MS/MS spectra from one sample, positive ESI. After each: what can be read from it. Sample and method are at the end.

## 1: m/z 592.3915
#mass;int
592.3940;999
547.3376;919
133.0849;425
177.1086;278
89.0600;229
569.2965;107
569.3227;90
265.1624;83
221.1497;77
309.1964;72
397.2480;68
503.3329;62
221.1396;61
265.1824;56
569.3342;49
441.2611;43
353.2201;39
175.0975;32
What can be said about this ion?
Likely formula C26H54O13 ([M+NH4]+, ion C26H58NO13+). Likely class: Organooxygen compounds. Elutes at 12.7 min.
Fragment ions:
592.3940 C26H58NO13+ (precursor)
547.3376 C24H51O13+ loss of C2H7N
265.1624 C12H25O6+
221.1396 C10H21O5+
133.0849 C6H13O3+
89.0600 C4H9O2+
Candidates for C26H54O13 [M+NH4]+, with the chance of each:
CCOCCOCCOCCOCCOCCOCCOCCOCCOCCOCCOCCOCCO: 45%
OCCOCCOCCOCCOCCOCCCCOCCOCCOCCOCCOCCOCCO: 22%
not listed: 33%

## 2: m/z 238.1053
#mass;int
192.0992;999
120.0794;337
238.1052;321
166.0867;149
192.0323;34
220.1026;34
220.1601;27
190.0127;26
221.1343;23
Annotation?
[M+H]+ of C12H15NO4; best candidate, uncertain: N-lactoyl-phenylalanine, CC(O)C(=O)NC(Cc1ccccc1)C(=O)O. Elutes at 12.7 min.

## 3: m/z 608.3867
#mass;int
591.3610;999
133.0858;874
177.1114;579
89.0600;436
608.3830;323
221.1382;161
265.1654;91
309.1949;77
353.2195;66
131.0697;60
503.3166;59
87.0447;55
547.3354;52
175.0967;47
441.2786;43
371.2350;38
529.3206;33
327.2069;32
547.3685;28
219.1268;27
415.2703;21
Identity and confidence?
Likely HO-PEG13-OH, OCCOCCOCCOCCOCCOCCOCCOCCOCCOCCOCCOCCOCCO (C26H54O14, [M+NH4]+). Likely class: Organooxygen compounds. Elutes at 12.9 min.
Fragment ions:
608.3830 C26H58NO14+ (precursor)
591.3610 C26H55O14+ loss of NH3
547.3354 C24H51O13+ from *OCCOCCOCCOCCOCCOCCOCCOCCOCCOCCOCCOCCO
265.1654 C12H25O6+ from *CCOCCOCCOCCOCCOCCO
221.1382 C10H21O5+ from *CCOCCOCCOCCOCCO
177.1114 C8H17O4+ from *CCOCCOCCOCCO
175.0967 C8H15O4+
133.0858 C6H13O3+ from *CCOCCOCCO
131.0697 C6H11O3+
89.0600 C4H9O2+ from *CCOCCO
87.0447 C4H7O2+
Candidates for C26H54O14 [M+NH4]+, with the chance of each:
HO-PEG13-OH, OCCOCCOCCOCCOCCOCCOCCOCCOCCOCCOCCOCCOCCO: 85%
not listed: 15%

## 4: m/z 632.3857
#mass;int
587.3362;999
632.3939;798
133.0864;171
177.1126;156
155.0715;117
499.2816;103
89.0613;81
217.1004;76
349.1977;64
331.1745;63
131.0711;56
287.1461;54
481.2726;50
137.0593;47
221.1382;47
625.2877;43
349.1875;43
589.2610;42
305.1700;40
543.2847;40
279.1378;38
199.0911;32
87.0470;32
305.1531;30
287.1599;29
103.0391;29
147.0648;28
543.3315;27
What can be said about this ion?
Ion formula probably C28H58NO14+. This spectrum alone may not be enough to confirm it. Elutes at 12.7 min.

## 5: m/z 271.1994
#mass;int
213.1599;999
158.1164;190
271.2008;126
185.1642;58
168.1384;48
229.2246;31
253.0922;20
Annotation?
Likely formula C14H26N2O3 ([M+H]+, ion C14H27N2O3+). Elutes at 12.8 min.
Fragment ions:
271.2008 C14H27N2O3+ (precursor)
213.1599 C11H21N2O2+ loss of C3H6O
185.1642 C10H21N2O+ loss of C4H6O2
168.1384 C10H18NO+
158.1164 C8H16NO2+

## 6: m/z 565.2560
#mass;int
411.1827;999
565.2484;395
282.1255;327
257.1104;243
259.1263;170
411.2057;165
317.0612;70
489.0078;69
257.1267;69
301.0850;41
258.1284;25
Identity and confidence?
Ion formula probably C32H33N6O4+. Elutes at 13.0 min.
Fragment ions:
259.1263 C18H15N2+
257.1104 C18H13N2+
Candidates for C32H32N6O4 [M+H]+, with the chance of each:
O=C1NC(Cc2cn(C34CC5C(=O)N6CCCC6C(=O)N5C3Nc3ccccc34)c3ccccc23)C(=O)N2CCCC12 (in silico): 11%
Iso-naseseazine B, O=C1NC(Cc2c[nH]c3cc(C45CC6C(=O)N7CCCC7C(=O)N6C4Nc4ccccc45)ccc23)C(=O)N2CCCC12: 8%
not listed: 81%

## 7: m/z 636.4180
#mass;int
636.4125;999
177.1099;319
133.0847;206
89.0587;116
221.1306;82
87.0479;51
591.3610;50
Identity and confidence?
Likely formula C28H58O14 ([M+NH4]+, ion C28H62NO14+). Elutes at 12.9 min.
Fragment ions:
636.4125 C28H62NO14+ (precursor)
591.3610 C26H55O14+ loss of C2H7N
221.1306 C17H17+
133.0847 C6H13O3+
89.0587 C4H9O2+
Candidates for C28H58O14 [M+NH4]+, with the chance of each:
CCOCCOCCOCCOCCOCCOCCOCCOCCOCCOCCOCCOCCOCCO: 44%
not listed: 56%

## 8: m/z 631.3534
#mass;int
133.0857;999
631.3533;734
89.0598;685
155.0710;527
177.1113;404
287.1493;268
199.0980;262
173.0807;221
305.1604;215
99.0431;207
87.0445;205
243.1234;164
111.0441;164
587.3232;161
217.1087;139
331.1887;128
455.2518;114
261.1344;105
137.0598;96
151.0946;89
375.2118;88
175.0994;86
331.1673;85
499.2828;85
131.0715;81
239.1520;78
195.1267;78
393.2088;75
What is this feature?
Likely formula C28H54O15 ([M+H]+, ion C28H55O15+). Elutes at 12.9 min.
Fragment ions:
631.3533 C28H55O15+ (precursor)
587.3232 C26H51O14+ loss of C2H4O
455.2518 C20H39O11+
393.2088 C18H33O9+
331.1887 C20H27O4+
331.1673 C23H23O2+
305.1604 C14H25O7+
287.1493 C14H23O6+
261.1344 C12H21O6+
243.1234 C12H19O5+
239.1520 C10H23O6+
217.1087 C10H17O5+
199.0980 C10H15O4+
177.1113 C8H17O4+
173.0807 C8H13O4+
155.0710 C8H11O3+
137.0598 C8H9O2+
133.0857 C6H13O3+
131.0715 C6H11O3+
111.0441 C6H7O2+
99.0431 C5H7O2+
89.0598 C4H9O2+
87.0445 C4H7O2+
Candidates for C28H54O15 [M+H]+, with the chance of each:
OCCOCCOCCOCCOCCOCCOC1COC2C(OCCOCCOCCOCCOCCO)COC12 (in silico): 5%
O=C(O)CCCCC(=O)OCCOCCOCCOCCOCCOCCOCCOCCOCCOCCOCCO: 4%
O=C(CCCCC(=O)OCCOCCOCCOCCOCCOCCO)OCCOCCOCCOCCOCCO (in silico): 3%
not listed: 88%

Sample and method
Species: Aspergillus sydowii
Instrument: TripleTOF 5600
Strain: EXF-12860
Method: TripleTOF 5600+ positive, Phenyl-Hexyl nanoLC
Treatment: 5.13 M NaCl
Material: culture supernatant
Time: 4 days
Dataset: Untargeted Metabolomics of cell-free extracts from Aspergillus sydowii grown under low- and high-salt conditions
